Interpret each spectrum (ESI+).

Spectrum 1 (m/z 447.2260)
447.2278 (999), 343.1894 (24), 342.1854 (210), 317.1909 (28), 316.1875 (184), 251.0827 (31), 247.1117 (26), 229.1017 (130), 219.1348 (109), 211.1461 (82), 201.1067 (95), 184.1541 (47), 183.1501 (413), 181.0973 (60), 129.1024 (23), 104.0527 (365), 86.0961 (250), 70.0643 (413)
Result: Likely formula C19H34N4O6S ([M+H]+, ion C19H35N4O6S+). Retention 115 s.
Peaks: m/z 86.0961 C5H12N+ | m/z 104.0527 C4H10NS+ | m/z 129.1024 C6H13N2O+ | m/z 181.0973 C9H13N2O2+ | m/z 201.1067 C9H17N2OS+ | m/z 219.1348 C9H19N2O4+ | m/z 247.1117 C10H19N2O3S+ | m/z 316.1875 C14H26N3O5+ (loss of C5H9NOS) | m/z 342.1854 C16H28N3O3S+ (loss of C3H7NO3) | m/z 447.2278 C19H35N4O6S+ precursor
Ranked candidates for C19H34N4O6S [M+H]+: 0.08 CCC(C)C(NC(=O)C1CCCN1C(=O)C(N)CCSC)C(=O)NC(CO)C(=O)O (in silico) | 0.06 CSCCC(N)C(=O)N1CCCC1C(=O)NC(CC(C)C)C(=O)NC(CO)C(=O)O (in silico) | 0.86 none of these

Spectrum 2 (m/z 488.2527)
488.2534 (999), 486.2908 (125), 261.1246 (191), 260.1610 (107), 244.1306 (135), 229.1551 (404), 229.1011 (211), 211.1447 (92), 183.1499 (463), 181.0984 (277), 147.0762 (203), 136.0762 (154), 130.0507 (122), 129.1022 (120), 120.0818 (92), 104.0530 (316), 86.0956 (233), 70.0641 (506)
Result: Likely formula C21H37N5O6S ([M+H]+, ion C21H38N5O6S+). Retention 117 s.
Peaks: m/z 104.0530 C4H10NS+ | m/z 129.1022 C6H13N2O+ | m/z 130.0507 C5H8NO3+ | m/z 136.0762 C8H10NO+ | m/z 147.0762 C5H11N2O3+ | m/z 181.0984 C9H13N2O2+ | m/z 211.1447 C11H19N2O2+ | m/z 244.1306 C10H18N3O4+ | m/z 260.1610 C11H22N3O4+ | m/z 261.1246 C14H17N2O3+ | m/z 488.2534 C21H38N5O6S+ precursor
Ranked candidates for C21H37N5O6S [M+H]+: 0.09 CCC(C)C(NC(=O)C1CCCN1C(=O)C(N)CCSC)C(=O)NC(CCC(N)=O)C(=O)O (in silico) | 0.03 CSCCC(N)C(=O)N1CCCC1C(=O)NC(CC(C)C)C(=O)NC(CCC(N)=O)C(=O)O (in silico) | 0.88 none of these

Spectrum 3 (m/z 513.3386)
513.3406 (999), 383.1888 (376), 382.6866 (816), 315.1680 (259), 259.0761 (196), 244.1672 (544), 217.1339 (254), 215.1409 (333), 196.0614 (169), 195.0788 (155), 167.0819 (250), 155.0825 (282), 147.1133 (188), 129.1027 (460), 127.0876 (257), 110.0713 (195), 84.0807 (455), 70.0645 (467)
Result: By mass alone: 167.0819 C8H11N2O2+, 147.1133 C6H15N2O2+, 129.1027 C6H13N2O+, 110.0713 C5H8N3+, 84.0807 C5H10N+. Commonly read as 110.0713 (histidine immonium), 84.0807 (lysine or pipecolate immonium), though other structures fit. Retention 118 s.

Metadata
Organism or sample type: Burkholderia
Acquired on: impact
Run details: strain: Burkholderia dolosa AU1058; extract: solid-phase extraction; medium: LB; time: 48 h
Title: Burkholderia trimethoprim LB
